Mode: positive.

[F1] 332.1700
55.0546 (5, C4H7+), 60.0812 (17, C3H10N+), 69.0335 (31, C4H5O+), 69.0702 (10, C5H9+), 81.0700 (9, C6H9+), 83.0494 (12, C5H7O+), 85.0283 (60, C4H5O2+), 86.0964 (5, C5H12N+), 93.0702 (7, C7H9+), 97.0646 (5, C6H9O+), 97.1016 (5, C7H13+), 100.1122 (7, C6H14N+), 111.0438 (45, C6H7O2+), 111.1174 (5, C8H15+), 121.1013 (24, C9H13+), 122.0251 (4), 129.0546 (50, C6H9O3+), 135.0443 (7, C8H7O2+), 139.1120 (21, C9H15O+), 144.1011 (5, C7H14NO2+), 149.0961 (4, C10H13O+), 171.0653 (5, C8H11O4+), 203.1278 (29, C10H19O4+), 213.0760 (34, C10H13O5+), 255.0884 (10), 259.1900 (25), 315.2533 (5), 332.1696 (100, precursor)
What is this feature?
A weak lead: CAR 8:2;O3, C15H25NO7, [M+H]+. Eluted at 178 s.

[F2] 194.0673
58.0653 (3), 121.0509 (3), 135.0439 (15), 149.0461 (2), 165.0644 (100, C6H7N5O+•), 166.0724 (4, C6H8N5O+), 170.9725 (2), 177.0403 (2), 194.0672 (35, precursor)
Identity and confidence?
[M+H]+ of C7H7N5O2; best candidate, uncertain: 2-amino-4-oxo-7,8-dihydro-3H-pteridine-6-carbaldehyde, Nc1nc2c(c(=O)[nH]1)N=C(C=O)CN2. Class: Pteridines and derivatives. Eluted at 69 s.
Candidates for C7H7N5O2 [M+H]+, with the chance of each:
- 2-amino-4-oxo-7,8-dihydro-3H-pteridine-6-carbaldehyde, Nc1nc2c(c(=O)[nH]1)N=C(C=O)CN2 (0.60)
- N-(4-oxo-5,8-dihydro-3H-pteridin-2-yl)formamide, O=CNc1nc2c(c(=O)[nH]1)NC=CN2 (0.03)
- none of these (0.37)

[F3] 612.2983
70.0651 (100, C4H8N+), 112.0501 (3), 127.0864 (15, C6H11N2O+), 155.0814 (21, C7H11N2O2+), 157.0968 (4, C7H13N2O2+), 171.1127 (8, C8H15N2O2+), 181.0969 (5, C9H13N2O2+), 185.0922 (4), 238.1182 (5, C11H16N3O3+), 256.1304 (2), 260.1230 (9, C10H18N3O5+), 335.1711 (6), 353.1809 (4), 538.9730 (2), 594.2863 (2), 612.2963 (45, precursor)
What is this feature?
C26H42N7O10+; most likely C26H41N7O10 as [M+H]+. No structure assigned. Eluted at 179 s.

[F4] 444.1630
56.0497 (3), 70.0651 (11, C4H8N+), 72.0806 (6, C4H10N+), 84.0444 (3), 84.0807 (7, C5H10N+), 86.0964 (2), 104.0527 (2), 110.0714 (5, C5H8N3+), 120.0443 (13, C7H6NO+), 129.1022 (5), 136.0506 (4, C6H6N3O+), 146.0636 (3), 150.0775 (3), 154.0614 (3), 161.0455 (2), 178.0722 (100, C7H8N5O+), 179.0561 (8, C7H7N4O2+), 297.1092 (8)
Annotation?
Likely Dihydrofolic acid, Nc1nc(=O)c2c([nH]1)NCC(CNc1ccc(C(=O)NC(CCC(=O)O)C(=O)O)cc1)=N2 (C19H21N7O6, [M+H]+). Class: Carboxylic acids and derivatives. Eluted at 194 s.
Candidates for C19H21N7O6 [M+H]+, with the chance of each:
- Dihydrofolic acid, Nc1nc(=O)c2c([nH]1)NCC(CNc1ccc(C(=O)NC(CCC(=O)O)C(=O)O)cc1)=N2 (0.70)
- none of these (0.30)

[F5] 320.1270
56.0496 (17, C3H6N+), 61.0107 (20, C2H5S+), 70.0653 (7, C4H8N+), 84.0443 (65, C4H6NO+), 85.0283 (8, C4H5O2+), 95.0857 (5, C7H11+), 98.0601 (6, C5H8NO+), 101.0710 (11, C4H9N2O+), 104.0528 (40, C4H10NS+), 130.0498 (91, C5H8NO3+), 146.0634 (14, C6H12NOS+), 147.0763 (100, C5H11N2O3+)
Annotation?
[M+H]+ of C12H21N3O5S; probably N-acetyl-methionyl-glutamine, CSCCC(NC(C)=O)C(=O)NC(CCC(N)=O)C(=O)O or a near isomer. Class: Carboxylic acids and derivatives. Eluted at 175 s.
Candidates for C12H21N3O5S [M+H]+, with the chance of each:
- N-acetyl-methionyl-glutamine, CSCCC(NC(C)=O)C(=O)NC(CCC(N)=O)C(=O)O (0.77)
- none of these (0.23)

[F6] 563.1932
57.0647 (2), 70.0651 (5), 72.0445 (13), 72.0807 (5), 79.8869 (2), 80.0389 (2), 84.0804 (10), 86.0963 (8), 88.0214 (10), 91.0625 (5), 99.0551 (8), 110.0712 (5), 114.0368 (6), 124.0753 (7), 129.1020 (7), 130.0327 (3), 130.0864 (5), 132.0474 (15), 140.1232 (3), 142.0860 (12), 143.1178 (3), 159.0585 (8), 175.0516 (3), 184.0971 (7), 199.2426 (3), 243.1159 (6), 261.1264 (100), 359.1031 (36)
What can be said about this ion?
Low-mass fragments fit 142.0860 C7H12NO2+, 130.0864 C6H12NO2+, 99.0551 C4H7N2O+, 86.0963 C5H12N+, 84.0804 C5H10N+, 72.0807 C4H10N+, 72.0445 C3H6NO+, 70.0651 C4H8N+. Eluted at 173 s.

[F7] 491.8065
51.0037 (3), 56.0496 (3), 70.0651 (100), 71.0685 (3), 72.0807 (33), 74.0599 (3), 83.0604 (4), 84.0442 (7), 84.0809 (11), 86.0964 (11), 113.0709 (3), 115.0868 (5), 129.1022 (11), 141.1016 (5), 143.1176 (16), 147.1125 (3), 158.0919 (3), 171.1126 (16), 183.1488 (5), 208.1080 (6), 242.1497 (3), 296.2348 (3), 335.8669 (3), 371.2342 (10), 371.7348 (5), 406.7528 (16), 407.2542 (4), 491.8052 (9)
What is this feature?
Low-mass fragments fit 171.1126 C8H15N2O2+, 143.1176 C7H15N2O+, 115.0868 C5H11N2O+, 86.0964 C5H12N+, 84.0809 C5H10N+, 84.0442 C4H6NO+, 72.0807 C4H10N+, 70.0651 C4H8N+. Eluted at 205 s.

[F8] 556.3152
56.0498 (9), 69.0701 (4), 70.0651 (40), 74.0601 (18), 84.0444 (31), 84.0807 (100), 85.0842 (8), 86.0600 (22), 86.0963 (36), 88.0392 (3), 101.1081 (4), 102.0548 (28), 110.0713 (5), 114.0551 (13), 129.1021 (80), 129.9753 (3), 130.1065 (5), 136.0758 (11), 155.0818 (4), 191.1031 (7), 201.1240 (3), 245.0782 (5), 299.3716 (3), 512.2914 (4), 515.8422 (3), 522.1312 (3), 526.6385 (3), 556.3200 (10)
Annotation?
Low-mass fragments fit 136.0758 C8H10NO+, 114.0551 C5H8NO2+, 110.0713 C5H8N3+, 102.0548 C4H8NO2+, 86.0963 C5H12N+, 86.0600 C4H8NO+, 84.0807 C5H10N+, 84.0444 C4H6NO+, 74.0601 C3H8NO+, 70.0651 C4H8N+, 56.0498 C3H6N+. Eluted at 211 s.

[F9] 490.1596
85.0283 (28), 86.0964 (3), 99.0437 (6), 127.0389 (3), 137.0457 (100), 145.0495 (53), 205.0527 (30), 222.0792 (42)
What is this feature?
Low-mass fragments fit 145.0495 C6H9O4+, 137.0457 C5H5N4O+, 99.0437 C5H7O2+, 85.0283 C4H5O2+. Eluted at 64 s.

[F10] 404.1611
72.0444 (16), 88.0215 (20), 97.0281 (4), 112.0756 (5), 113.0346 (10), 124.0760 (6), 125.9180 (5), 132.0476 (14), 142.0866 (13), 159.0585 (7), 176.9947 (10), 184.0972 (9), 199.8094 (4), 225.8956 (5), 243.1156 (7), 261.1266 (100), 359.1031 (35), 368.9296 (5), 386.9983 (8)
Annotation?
Candidate ion formulas, none certain: C18H27N3NaO4S+ 0.12. Neutral losses: C2H7N to 359.1031. Low-mass fragments fit 142.0866 C7H12NO2+, 124.0760 C7H10NO+, 113.0346 C4H5N2O2+, 72.0444 C3H6NO+. Eluted at 170 s.

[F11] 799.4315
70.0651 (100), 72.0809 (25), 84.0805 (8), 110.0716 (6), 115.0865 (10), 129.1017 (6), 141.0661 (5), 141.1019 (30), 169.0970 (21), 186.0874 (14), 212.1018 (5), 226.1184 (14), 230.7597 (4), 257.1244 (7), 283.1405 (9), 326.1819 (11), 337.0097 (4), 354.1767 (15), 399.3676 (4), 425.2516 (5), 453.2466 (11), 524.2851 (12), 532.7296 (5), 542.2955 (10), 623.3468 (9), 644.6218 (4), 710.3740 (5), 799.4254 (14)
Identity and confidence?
Low-mass fragments fit 169.0970 C8H13N2O2+, 141.1019 C7H13N2O+, 141.0661 C6H9N2O2+, 115.0865 C5H11N2O+, 84.0805 C5H10N+, 72.0809 C4H10N+, 70.0651 C4H8N+. Eluted at 216 s.

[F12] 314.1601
56.0499 (2), 57.0338 (5, C3H5O+), 58.9289 (2), 60.0809 (10, C3H10N+), 70.0651 (9, C4H8N+), 72.0808 (3), 79.0542 (17, C6H7+), 81.0698 (3), 84.0807 (3), 85.0283 (100, C4H5O2+), 89.9885 (3), 106.0879 (3), 107.0491 (22, C7H7O+), 129.1025 (6), 135.0435 (13, C8H7O2+), 137.0458 (4), 144.1016 (5, C7H14NO2+), 153.0544 (7, C8H9O3+), 158.0997 (4), 209.0808 (7, C11H13O4+), 219.8583 (3), 255.0860 (10, C12H15O6+), 268.0950 (7), 306.2035 (3), 314.1593 (58, precursor)
Annotation?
C15H24NO6+; most likely C15H23NO6 as [M+H]+. No structure assigned. Eluted at 194 s.

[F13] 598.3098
56.0496 (5, C3H6N+), 60.0445 (3), 69.0698 (2), 70.0651 (100, C4H8N+), 71.0686 (2), 72.0807 (9, C4H10N+), 83.0602 (4), 84.0442 (8, C4H6NO+), 84.0806 (56, C5H10N+), 86.0963 (16, C5H12N+), 91.0625 (9), 102.0551 (2), 110.0714 (6, C5H8N3+), 115.0863 (6, C5H11N2O+), 120.0805 (18), 129.1022 (28), 141.1024 (5, C7H13N2O+), 155.0812 (3), 157.0966 (4, C7H13N2O2+), 169.0968 (5, C8H13N2O2+), 185.0915 (3), 195.1127 (2), 226.1179 (3), 249.1228 (3), 256.1282 (4, C11H18N3O4+), 354.3690 (2), 422.2347 (3), 506.2219 (3)
What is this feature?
Tentative composition C27H44N5O10+. This ion alone may not settle the call. Eluted at 227 s.

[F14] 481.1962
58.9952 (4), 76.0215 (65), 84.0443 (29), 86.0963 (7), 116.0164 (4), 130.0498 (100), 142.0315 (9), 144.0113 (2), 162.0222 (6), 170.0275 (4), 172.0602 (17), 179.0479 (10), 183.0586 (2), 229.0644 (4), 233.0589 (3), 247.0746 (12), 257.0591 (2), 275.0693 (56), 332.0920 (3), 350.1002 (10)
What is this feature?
Low-mass fragments fit 130.0498 C5H8NO3+, 86.0963 C5H12N+, 84.0443 C4H6NO+. Eluted at 68 s.

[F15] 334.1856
53.0016 (2), 55.0546 (2), 60.0809 (13, C3H10N+), 67.0542 (4, C5H7+), 81.0697 (10, C6H9+), 85.0283 (100, C4H5O2+), 91.0696 (5), 109.0648 (22, C7H9O+), 113.0596 (3), 123.0276 (2), 127.0758 (6, C7H11O2+), 137.0596 (34, C8H9O2+), 144.1018 (6, C7H14NO2+), 155.0699 (7, C8H11O3+), 173.0807 (12, C8H13O4+), 211.0967 (7), 257.0995 (6), 272.2829 (3), 334.1851 (94, precursor)
What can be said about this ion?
A weak lead: CAR 8:1;O3, C15H27NO7, [M+H]+. Eluted at 139 s.

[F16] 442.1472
60.0558 (8), 70.0651 (82, C4H8N+), 72.0808 (6, C4H10N+), 84.0808 (7, C5H10N+), 86.0599 (21, C4H8NO+), 86.0962 (11, C5H12N+), 101.0707 (12, C4H9N2O+), 108.0556 (15, C5H6N3+), 112.0868 (22, C5H10N3+), 113.0702 (5, C5H9N2O+), 114.0548 (15, C5H8NO2+), 115.0865 (33, C5H11N2O+), 116.0702 (7, C5H10NO2+), 120.0445 (38, C7H6NO+), 129.0659 (12, C5H9N2O2+), 143.0815 (11, C6H11N2O2+), 143.1182 (7), 158.0924 (9, C6H12N3O2+), 169.1084 (5, C7H13N4O+), 175.1189 (16), 176.0564 (45, C7H6N5O+), 185.0914 (16, C8H13N2O3+), 200.1025 (5, C8H14N3O3+), 211.1188 (6, C9H15N4O2+), 256.1309 (5, C12H14N7+), 295.0934 (100), 313.1039 (12, C14H13N6O3+), 433.7486 (8)
Identity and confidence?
[M+H]+ of C19H19N7O6; best candidate, uncertain: folic acid, Nc1nc(=O)c2nc(CNc3ccc(C(=O)NC(CCC(=O)O)C(=O)O)cc3)cnc2[nH]1. Class: Carboxylic acids and derivatives. Eluted at 199 s.
Candidates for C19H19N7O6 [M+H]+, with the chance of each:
- folic acid, Nc1nc(=O)c2nc(CNc3ccc(C(=O)NC(CCC(=O)O)C(=O)O)cc3)cnc2[nH]1 (0.68)
- Nc1nc2ncc(CNc3ccc(C(=O)C(CC(N)C(=O)O)C(=O)O)cc3)nc2c(=O)[nH]1 (0.08)
- none of these (0.24)

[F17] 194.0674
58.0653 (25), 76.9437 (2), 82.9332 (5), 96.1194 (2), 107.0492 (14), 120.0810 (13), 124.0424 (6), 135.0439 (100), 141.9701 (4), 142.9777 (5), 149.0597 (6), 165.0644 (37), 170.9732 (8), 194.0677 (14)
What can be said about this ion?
Low-mass fragments fit 58.0653 C3H8N+. Eluted at 164 s.

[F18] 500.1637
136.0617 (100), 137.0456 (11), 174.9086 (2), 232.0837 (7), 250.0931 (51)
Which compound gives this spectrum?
Low-mass fragments fit 137.0456 C5H5N4O+, 136.0617 C5H6N5+. Eluted at 84 s.

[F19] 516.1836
120.0443 (16, C7H6NO+), 136.0617 (100, C5H6N5+), 232.0825 (4, C10H10N5O2+), 250.0930 (50)
Annotation?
Tentative composition C22H26N7O8+. Eluted at 98 s.

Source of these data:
Organism or sample type: Mus musculus
MS platform: Q Exactive
Preparation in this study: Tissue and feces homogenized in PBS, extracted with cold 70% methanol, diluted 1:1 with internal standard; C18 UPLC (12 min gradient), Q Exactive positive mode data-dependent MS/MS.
Material: liver
Genotype: wild type
Extract: 70% methanol
Dataset: BAAT knockout mouse metabolome
